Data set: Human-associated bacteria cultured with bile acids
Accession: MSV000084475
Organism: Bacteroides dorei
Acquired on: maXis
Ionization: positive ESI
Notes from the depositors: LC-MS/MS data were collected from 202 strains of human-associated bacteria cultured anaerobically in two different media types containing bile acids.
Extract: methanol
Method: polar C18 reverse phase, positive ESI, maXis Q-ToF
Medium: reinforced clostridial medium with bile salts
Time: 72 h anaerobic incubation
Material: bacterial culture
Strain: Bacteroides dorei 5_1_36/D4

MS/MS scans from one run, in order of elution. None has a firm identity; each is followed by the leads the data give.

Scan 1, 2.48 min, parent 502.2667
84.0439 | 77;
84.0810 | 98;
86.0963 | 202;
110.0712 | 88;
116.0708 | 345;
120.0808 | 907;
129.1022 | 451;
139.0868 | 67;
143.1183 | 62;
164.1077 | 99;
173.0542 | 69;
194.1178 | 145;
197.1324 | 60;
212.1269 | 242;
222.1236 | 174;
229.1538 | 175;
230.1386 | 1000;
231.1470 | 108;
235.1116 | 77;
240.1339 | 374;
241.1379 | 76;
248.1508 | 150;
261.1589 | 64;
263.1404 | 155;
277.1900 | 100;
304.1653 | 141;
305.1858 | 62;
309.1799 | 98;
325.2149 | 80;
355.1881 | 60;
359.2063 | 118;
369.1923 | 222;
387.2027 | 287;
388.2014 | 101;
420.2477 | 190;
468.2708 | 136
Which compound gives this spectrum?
C25H36N5O6+; most likely C25H35N5O6 as [M+H]+. No structure assigned. A better scan would help confirm this. Confidence 0.81.
Candidates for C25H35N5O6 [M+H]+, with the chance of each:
- NCCCCC(NC(=O)C1CCC(=O)N1)C(=O)NC(Cc1ccccc1)C(=O)N1CCCC1C(=O)O (in silico): 0.16
- none of these: 0.84
Assigned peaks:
- 84.0439 = C4H6NO+
- 84.0810 = C5H10N+
- 86.0963 = C5H12N+
- 110.0712 = C5H8N3+
- 116.0708 = C5H10NO2+
- 120.0808 = C8H10N+
- 129.1022 = C6H13N2O+
- 139.0868 = C7H11N2O+
- 143.1183 = C7H15N2O+
- 164.1077 = C10H14NO+
- 194.1178 = C11H16NO2+
- 197.1324 = C15H17+
- 222.1236 = C11H16N3O2+
- 229.1538 = C11H21N2O3+
- 235.1116 = C17H15O+
- 240.1339 = C11H18N3O3+
- 248.1508 = C12H18N5O+
- 261.1589 = C15H21N2O2+
- 263.1404 = C14H19N2O3+
- 277.1900 = C16H25N2O2+
- 304.1653 = C16H22N3O3+ loss of C9H14N2O3
- 305.1858 = C17H25N2O3+ loss of C8H11N3O3
- 309.1799 = C16H25N2O4+ loss of C9H11N3O2
- 355.1881 = C17H27N2O6+ loss of C8H9N3
- 359.2063 = C19H27N4O3+ loss of C6H9NO3
- 369.1923 = C20H25N4O3+ loss of C5H11NO3
- 387.2027 = C20H27N4O4+ loss of C5H9NO2
- 388.2014 = C24H26N3O2+ loss of CH10N2O4
- 420.2477 = C22H34N3O5+ loss of C3H2N2O

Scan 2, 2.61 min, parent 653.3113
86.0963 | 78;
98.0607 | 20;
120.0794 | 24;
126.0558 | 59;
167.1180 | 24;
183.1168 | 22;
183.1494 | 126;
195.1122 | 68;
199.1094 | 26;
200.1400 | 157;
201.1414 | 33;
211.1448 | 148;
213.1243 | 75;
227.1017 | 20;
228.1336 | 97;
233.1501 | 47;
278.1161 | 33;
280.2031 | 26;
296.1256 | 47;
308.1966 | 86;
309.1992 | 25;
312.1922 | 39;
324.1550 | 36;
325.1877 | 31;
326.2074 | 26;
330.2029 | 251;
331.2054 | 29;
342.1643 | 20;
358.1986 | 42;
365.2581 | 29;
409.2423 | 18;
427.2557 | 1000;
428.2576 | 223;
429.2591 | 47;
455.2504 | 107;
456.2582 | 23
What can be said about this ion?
By mass alone: 126.0558 C6H8NO2+, 86.0963 C5H12N+. No formula scored well. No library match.

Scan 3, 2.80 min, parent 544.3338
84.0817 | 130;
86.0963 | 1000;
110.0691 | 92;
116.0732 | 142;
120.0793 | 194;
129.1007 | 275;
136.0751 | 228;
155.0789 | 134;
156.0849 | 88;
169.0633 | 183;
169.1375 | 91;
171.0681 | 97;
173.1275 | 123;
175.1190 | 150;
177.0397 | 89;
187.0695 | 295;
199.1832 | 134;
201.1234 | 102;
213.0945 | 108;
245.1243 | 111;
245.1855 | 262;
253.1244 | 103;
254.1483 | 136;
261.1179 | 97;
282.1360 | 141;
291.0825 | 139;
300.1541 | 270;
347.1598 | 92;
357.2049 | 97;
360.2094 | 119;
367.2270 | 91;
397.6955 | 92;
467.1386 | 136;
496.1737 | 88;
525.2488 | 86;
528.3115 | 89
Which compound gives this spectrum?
By mass alone: 86.0963 C5H12N+, 84.0817 C5H10N+. No formula scored well. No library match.

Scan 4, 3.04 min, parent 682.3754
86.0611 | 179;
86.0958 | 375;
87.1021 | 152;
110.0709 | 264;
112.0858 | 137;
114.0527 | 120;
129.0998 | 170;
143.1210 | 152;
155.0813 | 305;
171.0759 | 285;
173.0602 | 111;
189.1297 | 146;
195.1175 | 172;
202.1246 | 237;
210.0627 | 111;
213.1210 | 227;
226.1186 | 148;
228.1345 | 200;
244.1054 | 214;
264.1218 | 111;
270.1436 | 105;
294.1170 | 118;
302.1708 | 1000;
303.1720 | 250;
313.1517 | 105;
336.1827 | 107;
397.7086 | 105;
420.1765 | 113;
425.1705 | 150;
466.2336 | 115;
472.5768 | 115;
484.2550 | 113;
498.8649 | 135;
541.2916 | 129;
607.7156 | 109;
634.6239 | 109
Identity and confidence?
By mass alone: 171.0759 C7H11N2O3+, 110.0709 C5H8N3+, 86.0958 C5H12N+. No formula scored well. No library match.

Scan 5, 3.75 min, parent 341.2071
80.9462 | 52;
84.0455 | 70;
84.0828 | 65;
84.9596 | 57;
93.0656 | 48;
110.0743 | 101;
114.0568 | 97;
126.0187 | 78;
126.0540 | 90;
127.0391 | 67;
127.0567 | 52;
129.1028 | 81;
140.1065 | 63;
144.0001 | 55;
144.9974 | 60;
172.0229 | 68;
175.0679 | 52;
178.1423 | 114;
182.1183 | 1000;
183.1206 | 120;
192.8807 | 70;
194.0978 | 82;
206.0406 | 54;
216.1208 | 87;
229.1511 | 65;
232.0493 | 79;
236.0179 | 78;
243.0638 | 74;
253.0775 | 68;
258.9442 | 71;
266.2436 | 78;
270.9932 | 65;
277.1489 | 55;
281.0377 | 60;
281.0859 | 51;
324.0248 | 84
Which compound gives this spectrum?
Best ion formula, uncertain: C17H29N2O5+. Confidence 0.78.
Assigned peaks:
- 93.0656 = C2H9N2O2+
- 126.0187 = C5H4NO3+
- 126.0540 = C6H8NO2+
- 127.0391 = C6H7O3+
- 129.1028 = C6H13N2O+
- 140.1065 = C8H14NO+
- 182.1183 = C10H16NO2+ loss of C7H13NO3
